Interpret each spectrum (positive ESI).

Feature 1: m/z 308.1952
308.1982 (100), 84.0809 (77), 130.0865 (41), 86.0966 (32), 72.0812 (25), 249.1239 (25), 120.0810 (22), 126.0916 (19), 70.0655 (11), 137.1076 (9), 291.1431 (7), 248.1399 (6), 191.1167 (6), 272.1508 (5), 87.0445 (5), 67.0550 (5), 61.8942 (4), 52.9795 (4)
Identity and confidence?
Ion formula probably C16H26N3O3+. This scan alone may not settle the call. Estimated probability 0.60. RT = 68 s.
Fragment ions: 67.0550 C5H7+ | 70.0655 C4H8N+ | 72.0812 C4H10N+ | 84.0809 C5H10N+ | 86.0966 C5H12N+ | 87.0445 C4H7O2+ | 120.0810 C8H10N+ | 126.0916 C7H12NO+ | 130.0865 C6H12NO2+ | 137.1076 C8H13N2+ | 248.1399 C13H18N3O2+ loss of C3H8O | 249.1239 C13H17N2O3+ loss of C3H9N | 308.1982 C16H26N3O3+ precursor

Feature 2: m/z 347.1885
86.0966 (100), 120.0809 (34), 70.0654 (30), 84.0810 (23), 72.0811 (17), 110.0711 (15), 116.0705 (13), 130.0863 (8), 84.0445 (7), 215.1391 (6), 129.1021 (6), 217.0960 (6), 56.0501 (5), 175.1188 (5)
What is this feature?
Fragments with one fitting formula: 130.0863 C6H12NO2+, 120.0809 C8H10N+, 116.0705 C5H10NO2+, 110.0711 C5H8N3+, 86.0966 C5H12N+, 84.0810 C5H10N+, 84.0445 C4H6NO+, 72.0811 C4H10N+, 70.0654 C4H8N+, 56.0501 C3H6N+. Commonly read as 120.0809 (phenylalanine immonium), 86.0966 (leucine or isoleucine immonium), 84.0810 (lysine or pipecolate immonium), though other structures fit. Ranked ion formulas (unconfirmed): C19H28N2O2P+, score 0.45. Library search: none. RT = 119 s

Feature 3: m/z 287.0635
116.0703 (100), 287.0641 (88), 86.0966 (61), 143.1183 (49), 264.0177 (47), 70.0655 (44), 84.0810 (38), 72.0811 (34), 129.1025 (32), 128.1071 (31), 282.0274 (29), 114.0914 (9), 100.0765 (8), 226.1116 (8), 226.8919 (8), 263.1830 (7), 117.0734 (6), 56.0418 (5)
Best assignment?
Ranked ion formulas (unconfirmed): C7H16N2O8P+, score 0.59. Under C7H16N2O8P+: fragments: 129.1025 C6H13N2O+, 128.1071 C7H14NO+, 116.0703 C5H10NO2+, 114.0914 C6H12NO+, 100.0765 C5H10NO+, 86.0966 C5H12N+, 84.0810 C5H10N+, 72.0811 C4H10N+, 70.0655 C4H8N+. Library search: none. RT = 111 s

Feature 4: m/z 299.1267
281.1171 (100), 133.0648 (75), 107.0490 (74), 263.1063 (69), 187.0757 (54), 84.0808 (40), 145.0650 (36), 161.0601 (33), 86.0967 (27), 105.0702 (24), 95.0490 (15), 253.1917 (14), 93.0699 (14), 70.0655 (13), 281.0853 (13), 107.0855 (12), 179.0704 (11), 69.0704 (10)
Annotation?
Neutral losses: H2O to 281.1171, 2 H2O to 263.1063. Fragments with one fitting formula: 107.0855 C8H11+, 105.0702 C8H9+, 93.0699 C7H9+, 86.0967 C5H12N+, 84.0808 C5H10N+, 70.0655 C4H8N+, 69.0704 C5H9+. Commonly read as 86.0967 (leucine or isoleucine immonium), 84.0808 (lysine or pipecolate immonium), though other structures fit. Ranked ion formulas (unconfirmed): C13H20ClN4O2+, score 0.43. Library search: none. RT = 194 s

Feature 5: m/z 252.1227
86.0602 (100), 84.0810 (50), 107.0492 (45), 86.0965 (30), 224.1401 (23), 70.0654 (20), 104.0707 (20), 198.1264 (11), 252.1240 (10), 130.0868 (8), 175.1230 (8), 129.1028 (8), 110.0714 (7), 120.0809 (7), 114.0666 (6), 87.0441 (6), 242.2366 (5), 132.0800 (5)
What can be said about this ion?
C13H18NO4+; most likely C13H17NO4 as [M+H]+. No structure assigned. Likely class: Carboxylic acids and derivatives. This scan alone may not settle the call. Estimated probability 0.90. RT = 124 s.
Fragment ions: 70.0654 C4H8N+ | 84.0810 C5H10N+ | 86.0602 C4H8NO+ | 86.0965 C5H12N+ | 87.0441 C4H7O2+ | 104.0707 C4H10NO2+ | 107.0492 C7H7O+ | 120.0809 C8H10N+ | 130.0868 C6H12NO2+ | 132.0800 C9H10N+ | 252.1240 C13H18NO4+ precursor

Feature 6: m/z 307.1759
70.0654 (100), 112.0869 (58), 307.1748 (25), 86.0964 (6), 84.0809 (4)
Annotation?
Probably FA 9:4 amide of arginine, C15H22N4O3, as [M+H]+. This scan alone may not settle the call. Estimated probability 0.74. RT = 120 s.
Fragment ions: 70.0654 C4H8N+ | 84.0809 C5H10N+ | 86.0964 C5H12N+ | 112.0869 C5H10N3+ | 307.1748 C15H23N4O3+ precursor

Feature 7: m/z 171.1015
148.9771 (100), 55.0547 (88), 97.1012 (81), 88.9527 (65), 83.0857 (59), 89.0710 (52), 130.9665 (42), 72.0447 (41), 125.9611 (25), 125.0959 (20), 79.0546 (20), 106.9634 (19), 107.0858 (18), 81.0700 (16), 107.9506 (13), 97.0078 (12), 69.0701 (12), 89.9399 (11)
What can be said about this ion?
Ion formula C9H15O3+; adduct and structure open. This ion alone may not settle the call. RT = 193 s

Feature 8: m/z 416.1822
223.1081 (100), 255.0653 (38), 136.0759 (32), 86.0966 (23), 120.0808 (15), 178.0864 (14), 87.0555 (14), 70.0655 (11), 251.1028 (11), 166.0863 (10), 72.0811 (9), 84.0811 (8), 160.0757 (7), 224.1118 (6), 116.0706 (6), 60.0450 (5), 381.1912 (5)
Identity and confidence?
Tentatively Ser-Tyr-Phe, NC(CO)C(=O)NC(Cc1ccc(O)cc1)C(=O)NC(Cc1ccccc1)C(=O)O or a related isomer (C21H25N3O6, [M+H]+). Estimated probability 0.68. RT = 160 s.
Ranked candidates for C21H25N3O6 [M+H]+: 68% Ser-Tyr-Phe, NC(CO)C(=O)NC(Cc1ccc(O)cc1)C(=O)NC(Cc1ccccc1)C(=O)O | 32% not listed
Fragment ions: 60.0450 C2H6NO+ | 70.0655 C4H8N+ | 72.0811 C4H10N+ | 84.0811 C5H10N+ | 86.0966 C5H12N+ | 87.0555 C3H7N2O+ | 116.0706 C5H10NO2+ | 120.0808 C8H10N+ | 136.0759 C8H10NO+ | 160.0757 C10H10NO+ | 166.0863 C9H12NO2+ | 178.0864 C10H12NO2+ | 223.1081 C11H15N2O3+ | 251.1028 C12H15N2O4+ | 255.0653 C15H11O4+

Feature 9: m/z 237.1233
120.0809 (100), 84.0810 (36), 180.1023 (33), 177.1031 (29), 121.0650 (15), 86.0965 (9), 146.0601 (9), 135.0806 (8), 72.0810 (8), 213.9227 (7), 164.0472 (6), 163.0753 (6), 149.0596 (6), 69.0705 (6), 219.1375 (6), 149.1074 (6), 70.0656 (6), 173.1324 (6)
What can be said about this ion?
Likely methyl (2S)-2-[(2-aminoacetyl)amino]-3-phenylpropanoate, COC(=O)C(Cc1ccccc1)NC(=O)CN or a close isomer (C12H16N2O3, [M+H]+). Likely class: Carboxylic acids and derivatives. Estimated probability 0.70. RT = 138 s.
Ranked candidates for C12H16N2O3 [M+H]+: 70% methyl (2S)-2-[(2-aminoacetyl)amino]-3-phenylpropanoate, COC(=O)C(Cc1ccccc1)NC(=O)CN | 30% not listed
Fragment ions: 69.0705 C5H9+ | 70.0656 C4H8N+ | 72.0810 C4H10N+ | 84.0810 C5H10N+ | 86.0965 C5H12N+ | 120.0809 C8H10N+ | 121.0650 C8H9O+ | 135.0806 C9H11O+ | 146.0601 C9H8NO+ loss of C3H9NO2 | 149.0596 C9H9O2+ loss of C3H8N2O | 149.1074 C9H13N2+ loss of C3H4O3 | 163.0753 C10H11O2+ loss of C2H6N2O | 177.1031 C10H13N2O+ loss of C2H4O2 | 180.1023 C10H14NO2+ loss of C2H3NO

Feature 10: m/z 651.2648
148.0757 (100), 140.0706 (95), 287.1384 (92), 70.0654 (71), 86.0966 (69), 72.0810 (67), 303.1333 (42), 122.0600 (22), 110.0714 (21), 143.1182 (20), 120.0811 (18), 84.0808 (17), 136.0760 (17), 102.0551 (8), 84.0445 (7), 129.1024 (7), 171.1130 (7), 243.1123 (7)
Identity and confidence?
Ion formula probably C33H39N4O10+. Estimated probability 0.54. RT = 184 s.
Fragment ions: 70.0654 C4H8N+ | 72.0810 C4H10N+ | 84.0445 C4H6NO+ | 84.0808 C5H10N+ | 86.0966 C5H12N+ | 102.0551 C4H8NO2+ | 110.0714 C5H8N3+ | 120.0811 C8H10N+ | 122.0600 C7H8NO+ | 129.1024 C6H13N2O+ | 136.0760 C8H10NO+ | 140.0706 C7H10NO2+ | 143.1182 C7H15N2O+ | 148.0757 C9H10NO+ | 171.1130 C8H15N2O2+ | 243.1123 C14H15N2O2+ | 287.1384 C16H19N2O3+ | 303.1333 C16H19N2O4+

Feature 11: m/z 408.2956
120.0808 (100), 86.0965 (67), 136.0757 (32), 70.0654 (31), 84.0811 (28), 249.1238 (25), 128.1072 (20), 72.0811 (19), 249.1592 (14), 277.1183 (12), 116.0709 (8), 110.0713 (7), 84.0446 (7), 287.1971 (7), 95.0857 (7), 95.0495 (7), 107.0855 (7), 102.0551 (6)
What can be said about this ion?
Fragments with one fitting formula: 136.0757 C8H10NO+, 128.1072 C7H14NO+, 120.0808 C8H10N+, 116.0709 C5H10NO2+, 110.0713 C5H8N3+, 107.0855 C8H11+, 102.0551 C4H8NO2+, 95.0857 C7H11+, 95.0495 C6H7O+, 86.0965 C5H12N+, 84.0811 C5H10N+, 84.0446 C4H6NO+, 72.0811 C4H10N+, 70.0654 C4H8N+. Commonly read as 136.0757 (tyrosine immonium), 120.0808 (phenylalanine immonium), 86.0965 (leucine or isoleucine immonium), though other structures fit. Ranked ion formulas (unconfirmed): C20H42NO7+, score 0.33. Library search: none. RT = 187 s

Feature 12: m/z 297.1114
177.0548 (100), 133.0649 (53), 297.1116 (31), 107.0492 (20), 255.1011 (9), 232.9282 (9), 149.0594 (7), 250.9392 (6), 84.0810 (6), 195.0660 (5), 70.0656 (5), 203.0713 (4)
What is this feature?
Fragments with one fitting formula: 107.0492 C7H7O+, 84.0810 C5H10N+. Ranked ion formulas (unconfirmed): C13H18ClN4O2+, score 0.23. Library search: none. RT = 189 s

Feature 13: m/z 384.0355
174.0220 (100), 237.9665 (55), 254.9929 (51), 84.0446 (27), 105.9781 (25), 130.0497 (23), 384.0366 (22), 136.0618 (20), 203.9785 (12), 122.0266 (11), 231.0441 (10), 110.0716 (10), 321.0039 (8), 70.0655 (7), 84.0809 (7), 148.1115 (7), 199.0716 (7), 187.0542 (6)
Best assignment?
Ion formula probably C11H18N3O6S3+. Estimated probability 0.69. RT = 68 s.
Ranked candidates for C11H19N3O7S3 [M+H-H2O]+: 9% NC(CCC(=O)NC(CSSSCC(N)C(=O)O)C(=O)O)C(=O)O (in silico) | 8% NC(CSSSCC(N)C(=O)NC(CCC(=O)O)C(=O)O)C(=O)O (in silico) | 83% not listed
Fragment ions: 70.0655 C4H8N+ | 84.0446 C4H6NO+ | 84.0809 C5H10N+ | 110.0716 C5H8N3+ | 122.0266 C3H8NO2S+ | 130.0497 C5H8NO3+ | 148.1115 C10H14N+ | 174.0220 C6H8NO3S+ | 187.0542 C7H11N2O2S+ | 199.0716 C8H11N2O4+ | 203.9785 C6H6NO3S2+ | 231.0441 C8H11N2O4S+ | 237.9665 C6H8NO3S3+ | 254.9929 C6H11N2O3S3+ | 321.0039 C10H13N2O4S3+ loss of CH5NO2 | 384.0366 C11H18N3O6S3+ precursor

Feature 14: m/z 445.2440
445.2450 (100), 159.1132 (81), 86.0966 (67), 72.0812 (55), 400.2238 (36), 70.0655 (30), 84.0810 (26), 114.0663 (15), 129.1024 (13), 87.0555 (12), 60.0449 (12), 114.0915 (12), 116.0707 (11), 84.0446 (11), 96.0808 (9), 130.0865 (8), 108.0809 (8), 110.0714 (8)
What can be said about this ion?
Neutral losses: CH3NO to 400.2238. Fragments with one fitting formula: 159.1132 C7H15N2O2+, 130.0865 C6H12NO2+, 129.1024 C6H13N2O+, 116.0707 C5H10NO2+, 114.0915 C6H12NO+, 114.0663 C4H8N3O+, 110.0714 C5H8N3+, 108.0809 C7H10N+, 96.0808 C6H10N+, 87.0555 C3H7N2O+, 86.0966 C5H12N+, 84.0810 C5H10N+, 84.0446 C4H6NO+, 72.0812 C4H10N+, 70.0655 C4H8N+, 60.0449 C2H6NO+. Commonly read as 86.0966 (leucine or isoleucine immonium), 84.0810 (lysine or pipecolate immonium), 70.0655 (proline immonium), though other structures fit. Ranked ion formulas (unconfirmed): C23H33N4O5+, score 0.31. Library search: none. RT = 135 s

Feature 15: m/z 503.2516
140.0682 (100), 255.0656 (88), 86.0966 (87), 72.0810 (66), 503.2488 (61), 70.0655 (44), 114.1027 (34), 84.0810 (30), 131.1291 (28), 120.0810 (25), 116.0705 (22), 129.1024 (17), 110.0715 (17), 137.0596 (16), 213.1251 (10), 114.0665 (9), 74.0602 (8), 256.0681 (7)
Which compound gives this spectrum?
C25H35N4O7+; most likely C25H34N4O7 as [M+H]+. No structure assigned. This scan alone may not settle the call. Estimated probability 0.83. RT = 188 s.
Fragment ions: 70.0655 C4H8N+ | 72.0810 C4H10N+ | 74.0602 C3H8NO+ | 84.0810 C5H10N+ | 86.0966 C5H12N+ | 110.0715 C5H8N3+ | 114.0665 C4H8N3O+ | 114.1027 C5H12N3+ | 116.0705 C5H10NO2+ | 120.0810 C8H10N+ | 129.1024 C6H13N2O+ | 131.1291 C5H15N4+ | 137.0596 C8H9O2+ | 503.2488 C25H35N4O7+ precursor

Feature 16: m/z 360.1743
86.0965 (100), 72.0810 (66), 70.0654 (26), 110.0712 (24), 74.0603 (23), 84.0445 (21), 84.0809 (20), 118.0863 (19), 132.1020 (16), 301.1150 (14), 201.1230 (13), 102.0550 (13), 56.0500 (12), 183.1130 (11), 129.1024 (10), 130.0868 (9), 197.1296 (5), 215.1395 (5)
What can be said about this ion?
Fragments with one fitting formula: 132.1020 C6H14NO2+, 130.0868 C6H12NO2+, 129.1024 C6H13N2O+, 118.0863 C5H12NO2+, 110.0712 C5H8N3+, 102.0550 C4H8NO2+, 86.0965 C5H12N+, 84.0809 C5H10N+, 84.0445 C4H6NO+, 74.0603 C3H8NO+, 72.0810 C4H10N+, 70.0654 C4H8N+, 56.0500 C3H6N+. Commonly read as 110.0712 (histidine immonium), 86.0965 (leucine or isoleucine immonium), 84.0809 (lysine or pipecolate immonium), though other structures fit. Ranked ion formulas (unconfirmed): C19H26N3O2S+, score 0.45; C13H27N3NaO7+, score 0.13. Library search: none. RT = 126 s

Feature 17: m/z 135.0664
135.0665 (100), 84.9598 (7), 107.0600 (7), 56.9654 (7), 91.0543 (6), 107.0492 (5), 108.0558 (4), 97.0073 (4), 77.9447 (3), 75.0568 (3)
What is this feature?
Ion formula probably C6H7N4+. RT = 107 s

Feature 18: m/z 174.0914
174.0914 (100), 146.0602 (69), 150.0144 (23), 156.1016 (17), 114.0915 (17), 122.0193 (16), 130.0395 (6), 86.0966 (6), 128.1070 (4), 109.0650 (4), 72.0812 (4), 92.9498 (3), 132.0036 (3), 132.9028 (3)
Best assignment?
Ion formula probably C11H12NO+. RT = 71 s

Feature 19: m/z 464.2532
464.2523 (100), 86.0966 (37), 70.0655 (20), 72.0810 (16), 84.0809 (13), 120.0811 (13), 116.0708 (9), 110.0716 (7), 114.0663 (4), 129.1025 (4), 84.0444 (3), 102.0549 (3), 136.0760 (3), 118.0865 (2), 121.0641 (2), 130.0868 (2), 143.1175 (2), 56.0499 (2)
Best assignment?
C25H35N3NaO4+; most likely C25H35N3O4 as [M+Na]+. No structure assigned. Likely class: Phenols. This ion alone may not settle the call. Estimated probability 0.89. RT = 165 s.
Fragment ions: 56.0499 C3H6N+ | 70.0655 C4H8N+ | 72.0810 C4H10N+ | 84.0444 C4H6NO+ | 84.0809 C5H10N+ | 86.0966 C5H12N+ | 102.0549 C4H8NO2+ | 110.0716 C5H8N3+ | 114.0663 C4H8N3O+ | 116.0708 C5H10NO2+ | 118.0865 C5H12NO2+ | 120.0811 C8H10N+ | 121.0641 C8H9O+ | 129.1025 C6H13N2O+ | 130.0868 C6H12NO2+ | 136.0760 C8H10NO+ | 143.1175 C7H15N2O+ | 464.2523 C25H35N3NaO4+ precursor

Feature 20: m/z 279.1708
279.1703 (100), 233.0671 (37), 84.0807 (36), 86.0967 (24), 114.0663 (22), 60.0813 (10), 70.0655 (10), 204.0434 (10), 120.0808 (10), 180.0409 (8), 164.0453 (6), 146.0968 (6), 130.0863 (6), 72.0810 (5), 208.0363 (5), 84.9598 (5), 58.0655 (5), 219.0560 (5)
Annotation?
Fragments with one fitting formula: 146.0968 C10H12N+, 130.0863 C6H12NO2+, 120.0808 C8H10N+, 114.0663 C4H8N3O+, 86.0967 C5H12N+, 84.0807 C5H10N+, 72.0810 C4H10N+, 70.0655 C4H8N+, 60.0813 C3H10N+, 58.0655 C3H8N+. Commonly read as 120.0808 (phenylalanine immonium), 86.0967 (leucine or isoleucine immonium), 84.0807 (lysine or pipecolate immonium), though other structures fit. No confident formula. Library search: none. RT = 115 s

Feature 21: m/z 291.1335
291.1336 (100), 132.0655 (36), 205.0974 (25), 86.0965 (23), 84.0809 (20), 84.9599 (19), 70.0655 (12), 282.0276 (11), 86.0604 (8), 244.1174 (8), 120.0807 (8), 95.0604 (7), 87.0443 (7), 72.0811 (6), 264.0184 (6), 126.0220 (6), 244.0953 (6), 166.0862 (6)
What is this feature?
Ion formula probably C15H19N2O4+. Estimated probability 0.59. RT = 62 s.
Fragment ions: 70.0655 C4H8N+ | 72.0811 C4H10N+ | 84.0809 C5H10N+ | 86.0604 C4H8NO+ | 86.0965 C5H12N+ | 87.0443 C4H7O2+ | 95.0604 C5H7N2+ | 120.0807 C8H10N+ | 132.0655 C5H10NO3+ | 166.0862 C9H12NO2+ | 205.0974 C11H13N2O2+ loss of C4H6O2 | 291.1336 C15H19N2O4+ precursor

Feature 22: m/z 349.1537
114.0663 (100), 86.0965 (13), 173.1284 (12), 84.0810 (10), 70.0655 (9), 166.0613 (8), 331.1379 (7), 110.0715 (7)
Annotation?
Fragments with one fitting formula: 114.0663 C4H8N3O+, 86.0965 C5H12N+, 84.0810 C5H10N+, 70.0655 C4H8N+. Ranked ion formulas (unconfirmed): C13H25N4O5S+, score 0.28. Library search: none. RT = 114 s

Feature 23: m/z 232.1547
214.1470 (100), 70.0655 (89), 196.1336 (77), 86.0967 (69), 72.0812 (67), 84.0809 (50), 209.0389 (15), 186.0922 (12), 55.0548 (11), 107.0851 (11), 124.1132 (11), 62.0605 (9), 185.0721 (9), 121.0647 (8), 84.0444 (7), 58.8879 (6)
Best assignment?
Neutral losses: 2 H2O to 196.1336, C6H10O4 to 86.0967. Fragments with one fitting formula: 86.0967 C5H12N+, 84.0809 C5H10N+, 84.0444 C4H6NO+, 72.0812 C4H10N+, 70.0655 C4H8N+, 62.0605 C2H8NO+, 55.0548 C4H7+. Commonly read as 86.0967 (leucine or isoleucine immonium), 84.0809 (lysine or pipecolate immonium), 70.0655 (proline immonium), though other structures fit. No confident formula. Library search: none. RT = 155 s

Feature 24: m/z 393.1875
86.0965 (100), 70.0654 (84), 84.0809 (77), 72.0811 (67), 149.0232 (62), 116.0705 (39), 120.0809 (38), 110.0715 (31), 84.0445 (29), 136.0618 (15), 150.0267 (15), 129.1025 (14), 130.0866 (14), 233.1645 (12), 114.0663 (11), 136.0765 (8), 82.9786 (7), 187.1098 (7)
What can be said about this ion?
Fragments with one fitting formula: 136.0765 C8H10NO+, 136.0618 C5H6N5+, 130.0866 C6H12NO2+, 129.1025 C6H13N2O+, 120.0809 C8H10N+, 116.0705 C5H10NO2+, 114.0663 C4H8N3O+, 110.0715 C5H8N3+, 86.0965 C5H12N+, 84.0809 C5H10N+, 84.0445 C4H6NO+, 72.0811 C4H10N+, 70.0654 C4H8N+. Commonly read as 136.0618 (protonated adenine), 120.0809 (phenylalanine immonium), 110.0715 (histidine immonium), though other structures fit. Ranked ion formulas (unconfirmed): C17H25N6O5+, score 0.12. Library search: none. RT = 127 s

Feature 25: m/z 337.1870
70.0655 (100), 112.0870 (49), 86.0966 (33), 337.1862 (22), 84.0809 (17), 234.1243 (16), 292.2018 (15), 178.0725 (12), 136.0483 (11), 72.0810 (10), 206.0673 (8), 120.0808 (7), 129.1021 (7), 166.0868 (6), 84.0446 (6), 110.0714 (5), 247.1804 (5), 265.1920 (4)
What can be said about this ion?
Ion formula probably C16H25N4O4+. This ion alone may not settle the call. Estimated probability 0.83. RT = 133 s.
Fragment ions: 70.0655 C4H8N+ | 72.0810 C4H10N+ | 84.0446 C4H6NO+ | 84.0809 C5H10N+ | 86.0966 C5H12N+ | 110.0714 C5H8N3+ | 112.0870 C5H10N3+ | 120.0808 C8H10N+ | 129.1021 C6H13N2O+ | 166.0868 C9H12NO2+ | 234.1243 C12H16N3O2+ | 247.1804 C15H23N2O+ loss of CH2N2O3 | 265.1920 C15H25N2O2+ loss of CN2O2 | 337.1862 C16H25N4O4+ precursor
